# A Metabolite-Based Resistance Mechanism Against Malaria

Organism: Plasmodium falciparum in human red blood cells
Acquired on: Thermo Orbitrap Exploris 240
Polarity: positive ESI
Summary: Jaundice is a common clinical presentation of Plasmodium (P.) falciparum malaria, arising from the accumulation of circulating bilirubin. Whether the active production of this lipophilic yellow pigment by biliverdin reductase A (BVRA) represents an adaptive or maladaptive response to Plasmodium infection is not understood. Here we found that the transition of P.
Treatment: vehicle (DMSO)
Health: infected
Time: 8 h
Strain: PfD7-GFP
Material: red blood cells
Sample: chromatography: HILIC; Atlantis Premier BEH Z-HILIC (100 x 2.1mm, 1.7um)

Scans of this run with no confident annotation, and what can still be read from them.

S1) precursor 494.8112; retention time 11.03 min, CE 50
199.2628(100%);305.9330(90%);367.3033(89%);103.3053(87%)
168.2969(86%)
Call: Likely inorganic or metal-containing ion. This scan alone may not settle the call. The spectrum may be mixed.

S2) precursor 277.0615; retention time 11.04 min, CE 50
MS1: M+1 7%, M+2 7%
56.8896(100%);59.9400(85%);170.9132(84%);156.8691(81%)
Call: Composition C8H18KN2O4S+; not identified further. Another ion of the same compound would help confirm this. Some main peaks are unassigned, so the spectrum may be mixed.

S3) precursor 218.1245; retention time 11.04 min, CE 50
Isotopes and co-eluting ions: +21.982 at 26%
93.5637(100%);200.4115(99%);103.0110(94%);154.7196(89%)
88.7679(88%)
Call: Composition C7H16N5O3+; not identified further. This scan alone may not settle the call. Some main peaks are unassigned, so the spectrum may be mixed.

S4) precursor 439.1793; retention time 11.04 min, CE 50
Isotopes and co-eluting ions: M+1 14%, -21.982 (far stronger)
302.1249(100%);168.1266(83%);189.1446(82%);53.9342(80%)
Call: Composition C17H28N4NaO8+; not identified further. Another ion of the same compound would help confirm this.

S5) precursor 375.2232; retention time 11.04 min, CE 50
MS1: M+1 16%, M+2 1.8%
86.0963(100%) C5H12N+;84.0807(89%) C5H10N+;147.1128(48%) C6H15N2O2+;130.0863(46%) C6H12NO2+
201.1234(35%) C9H17N2O3+;129.1021(26%) C6H13N2O+;260.1969(20%) C12H26N3O3+;375.2240(16%) C16H31N4O6+ precursor
74.0239(8%) C2H4NO2+;155.1181(6%) C8H15N2O+;70.0288(4%) C3H4NO+;184.0971(4%)
358.1976(4%);242.1882(3%)
Call: Tentatively aspartylisoleucyllysine, CCC(C)C(NC(=O)C(N)CC(=O)O)C(=O)NC(CCCCN)C(=O)O or a related isomer (C16H30N4O6, [M+H]+).
Structure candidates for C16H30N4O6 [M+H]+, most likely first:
0.10 aspartylleucyllysine, CC(C)CC(NC(=O)C(N)CC(=O)O)C(=O)NC(CCCCN)C(=O)O
0.09 aspartylisoleucyllysine, CCC(C)C(NC(=O)C(N)CC(=O)O)C(=O)NC(CCCCN)C(=O)O
0.81 other

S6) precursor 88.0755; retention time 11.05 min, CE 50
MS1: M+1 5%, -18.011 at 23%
88.0756(100%) C4H10NO+ precursor;70.0652(51%) C4H8N+ loss of H2O;43.0178(24%) C2H3O+ loss of C2H7N;42.7314(9%)
Call: Composition C4H10NO+; not identified further. Possibly formed in the source.

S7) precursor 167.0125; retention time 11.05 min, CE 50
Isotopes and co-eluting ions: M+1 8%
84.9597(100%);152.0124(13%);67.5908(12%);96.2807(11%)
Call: Likely inorganic or metal-containing ion. This scan alone may not settle the call.

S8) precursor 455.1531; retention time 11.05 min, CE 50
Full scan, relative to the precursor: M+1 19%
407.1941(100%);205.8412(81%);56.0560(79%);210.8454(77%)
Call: Composition C17H28KN4O8+; not identified further. Another ion of the same compound would help confirm this. Some main peaks are unassigned, so the spectrum may be mixed.

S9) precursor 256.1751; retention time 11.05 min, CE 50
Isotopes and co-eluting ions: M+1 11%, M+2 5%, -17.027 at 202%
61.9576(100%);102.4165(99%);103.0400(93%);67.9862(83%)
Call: Composition C10H26NO6+; not identified further. Another ion of the same compound would help confirm this. Some main peaks are unassigned, so the spectrum may be mixed.

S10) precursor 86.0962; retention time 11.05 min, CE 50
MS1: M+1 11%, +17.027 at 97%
86.0965(100%) C5H12N+ precursor;44.0495(40%) C2H6N+ loss of C3H6;59.9042(24%)
Call: Tentative composition C5H12N+. Possibly formed in the source.

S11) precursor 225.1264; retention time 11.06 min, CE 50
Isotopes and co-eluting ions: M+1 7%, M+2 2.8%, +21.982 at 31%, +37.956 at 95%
58.0651(100%) C3H8N+;225.1275(71%) C8H21N2O3S+ precursor;168.0692(58%) C5H14NO3S+ loss of C3H7N;111.6966(25%)
101.1869(24%);135.2415(23%);137.3580(21%)
Call: Composition C8H21N2O3S+; not identified further. Class: Organic sulfonic acids and derivatives.
Structure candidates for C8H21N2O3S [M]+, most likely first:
0.30 3-aminopropyl-dimethyl-(3-sulfopropyl)azanium, C[N+](C)(CCCN)CCCS(=O)(=O)O
0.70 other

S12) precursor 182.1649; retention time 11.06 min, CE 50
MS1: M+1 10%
139.1232(100%) C8H15N2+ loss of C2H5N;116.0734(28%);45.2824(25%)
Call: Composition C10H20N3+; not identified further. This scan alone may not settle the call.

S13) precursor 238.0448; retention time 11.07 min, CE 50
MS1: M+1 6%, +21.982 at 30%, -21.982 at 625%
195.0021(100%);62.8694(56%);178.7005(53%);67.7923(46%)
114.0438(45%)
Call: Tentative composition C5H14NNaO6P+. This scan alone may not settle the call. Some main peaks are unassigned, so the spectrum may be mixed.

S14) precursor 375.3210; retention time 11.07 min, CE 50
84.0807(100%) C5H10N+;86.0963(100%) C5H12N+;147.1128(54%) C6H15N2O2+;130.0861(46%) C6H12NO2+
201.1233(34%) C9H17N2O3+;129.1022(28%) C6H13N2O+;260.1965(27%);74.0237(8%) C2H4NO2+
184.0973(5%) C9H14NO3+;155.1178(5%) C8H15N2O+;70.0288(4%);88.0396(3%)
201.1453(3%);242.1870(3%);229.1196(2%);358.1978(2%)
56.0495(2%);142.0875(2%);116.0337(2%);101.1077(2%)
Call: Composition C20H43N2O4+; not identified further. This scan alone may not settle the call. The spectrum may be mixed.

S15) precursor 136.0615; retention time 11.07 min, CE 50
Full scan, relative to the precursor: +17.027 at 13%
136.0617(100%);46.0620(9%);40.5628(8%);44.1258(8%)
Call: Composition C5H6N5+; not identified further. This scan alone may not settle the call.

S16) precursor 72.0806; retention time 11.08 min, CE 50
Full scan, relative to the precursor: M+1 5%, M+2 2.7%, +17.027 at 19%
72.0807(100%) C4H10N+ precursor;55.0542(34%) C4H7+ loss of NH3;44.0495(17%) C2H6N+ loss of C2H4;44.5178(8%)
Call: C4H10N+; most likely C4H9N as [M+H]+. No structure assigned.
Structure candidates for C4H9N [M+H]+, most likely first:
0.18 Pyrrolidine, C1CCNC1
0.03 butan-1-imine, CCCC=N
0.79 other
